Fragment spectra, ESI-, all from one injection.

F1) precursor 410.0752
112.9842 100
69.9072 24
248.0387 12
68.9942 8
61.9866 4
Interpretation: Reads as inorganic or metal-containing ion. (p = 0.80). RT 58 s. Energy setting: 21.5.

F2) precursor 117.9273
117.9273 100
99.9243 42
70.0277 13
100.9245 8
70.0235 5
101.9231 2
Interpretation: Reads as inorganic or metal-containing ion. (p = 0.65) The spectrum may be mixed. RT 72 s. Energy setting: 21.5.

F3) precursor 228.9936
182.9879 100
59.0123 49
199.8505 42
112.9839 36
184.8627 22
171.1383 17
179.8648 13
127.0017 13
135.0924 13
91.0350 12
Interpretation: Mass differences fit CH2O2 to 182.9879. RT 84 s. Energy setting: 21.5.

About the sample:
Sample origin: Solanum lycopersicum
Acquired on: Thermo Q Exactive Plus Orbitrap
Study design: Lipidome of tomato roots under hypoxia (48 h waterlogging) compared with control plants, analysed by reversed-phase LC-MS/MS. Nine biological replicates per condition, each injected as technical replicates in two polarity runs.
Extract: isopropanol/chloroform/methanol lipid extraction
Strain: Moneymaker
Method: C30 reversed phase, negative mode
Material: roots
Treatment: control (no waterlogging)
Dataset: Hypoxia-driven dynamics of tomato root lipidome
